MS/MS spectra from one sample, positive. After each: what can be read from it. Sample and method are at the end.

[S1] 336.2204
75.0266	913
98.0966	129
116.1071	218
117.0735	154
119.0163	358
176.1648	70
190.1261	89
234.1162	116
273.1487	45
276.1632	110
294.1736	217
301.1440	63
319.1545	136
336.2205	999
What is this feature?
Ion formula probably C16H34NO4S+. Observed at 6.8 min.
Fragment ions: m/z 75.0266 C3H7S+ | m/z 98.0966 C6H12N+ | m/z 116.1071 C6H14NO+ | m/z 117.0735 C6H13S+ | m/z 119.0163 C4H7O2S+ | m/z 176.1648 C9H22NO2+ | m/z 190.1261 C9H20NOS+ | m/z 234.1162 C10H20NO3S+ | m/z 276.1632 C13H26NO3S+ | m/z 294.1736 C13H28NO4S+ | m/z 336.2205 C16H34NO4S+ precursor

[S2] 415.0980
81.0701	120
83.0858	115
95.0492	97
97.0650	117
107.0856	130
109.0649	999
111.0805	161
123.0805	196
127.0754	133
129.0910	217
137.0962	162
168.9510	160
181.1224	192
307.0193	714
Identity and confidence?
Formula candidates: C16H19N2O11+ (score 0.53, explains 81%). Top candidate: [M+H]+ of C16H18N2O11. Under C16H19N2O11+: main product ions: 137.0962 C9H13O+, 129.0910 C7H13O2+, 127.0754 C7H11O2+, 123.0805 C8H11O+, 111.0805 C7H11O+, 109.0649 C7H9O+, 107.0856 C8H11+, 97.0650 C6H9O+, 95.0492 C6H7O+, 83.0858 C6H11+, 81.0701 C6H9+. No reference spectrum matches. Observed at 7.4 min.

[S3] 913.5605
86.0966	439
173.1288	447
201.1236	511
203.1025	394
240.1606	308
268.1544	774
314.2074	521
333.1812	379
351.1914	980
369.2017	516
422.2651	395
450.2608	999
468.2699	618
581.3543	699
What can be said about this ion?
Fragments with one fitting formula: 173.1288 C8H17N2O2+, 86.0966 C5H12N+. No formula scored well. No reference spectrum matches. Observed at 8.0 min.

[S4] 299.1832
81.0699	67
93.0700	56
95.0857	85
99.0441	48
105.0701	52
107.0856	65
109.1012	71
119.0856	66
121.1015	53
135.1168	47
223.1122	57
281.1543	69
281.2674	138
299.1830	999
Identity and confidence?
C14H28NaO5+; most likely C14H28O5 as [M+Na]+. No structure assigned. Another ion of the same compound would help confirm this. Observed at 8.8 min.
Fragment ions: m/z 81.0699 C6H9+ | m/z 93.0700 C7H9+ | m/z 95.0857 C7H11+ | m/z 99.0441 C5H7O2+ | m/z 105.0701 C8H9+ | m/z 107.0856 C8H11+ | m/z 109.1012 C8H13+ | m/z 119.0856 C9H11+ | m/z 121.1015 C9H13+ | m/z 135.1168 C10H15+ | m/z 299.1830 C14H28NaO5+ precursor

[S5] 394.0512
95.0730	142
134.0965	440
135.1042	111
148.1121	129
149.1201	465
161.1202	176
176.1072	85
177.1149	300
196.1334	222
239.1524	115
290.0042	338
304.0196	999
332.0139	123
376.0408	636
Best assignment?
Ion formula probably C18H17ClNO5S+. Observed at 9.0 min.
Fragment ions: m/z 134.0965 C9H12N+ | m/z 135.1042 C9H13N+• | m/z 148.1121 C10H14N+ | m/z 176.1072 C11H14NO+ | m/z 290.0042 C14H9ClNO2S+ | m/z 304.0196 C15H11ClNO2S+ | m/z 332.0139 C16H11ClNO3S+ | m/z 376.0408 C18H15ClNO4S+

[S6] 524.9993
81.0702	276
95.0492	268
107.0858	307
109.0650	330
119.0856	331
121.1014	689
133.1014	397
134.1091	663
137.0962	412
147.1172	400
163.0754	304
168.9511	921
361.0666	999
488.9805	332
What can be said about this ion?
Fragments with one fitting formula: 147.1172 C11H15+, 137.0962 C9H13O+, 133.1014 C10H13+, 121.1014 C9H13+, 119.0856 C9H11+, 109.0650 C7H9O+, 107.0858 C8H11+, 95.0492 C6H7O+, 81.0702 C6H9+. No formula scored well. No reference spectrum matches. Observed at 10.1 min.

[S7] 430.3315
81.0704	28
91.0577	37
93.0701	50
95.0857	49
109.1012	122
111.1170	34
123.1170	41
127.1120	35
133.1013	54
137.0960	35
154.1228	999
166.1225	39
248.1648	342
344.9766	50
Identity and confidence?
C27H44NO3+; most likely C27H43NO3 as [M+H]+. No structure assigned. Observed at 11.4 min.
Fragment ions: m/z 93.0701 C7H9+ | m/z 95.0857 C7H11+ | m/z 109.1012 C8H13+ | m/z 123.1170 C9H15+ | m/z 133.1013 C10H13+ | m/z 154.1228 C9H16NO+ | m/z 248.1648 C15H22NO2+

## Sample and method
Source given for the study: environmental samples
Instrument: Q Exactive
Study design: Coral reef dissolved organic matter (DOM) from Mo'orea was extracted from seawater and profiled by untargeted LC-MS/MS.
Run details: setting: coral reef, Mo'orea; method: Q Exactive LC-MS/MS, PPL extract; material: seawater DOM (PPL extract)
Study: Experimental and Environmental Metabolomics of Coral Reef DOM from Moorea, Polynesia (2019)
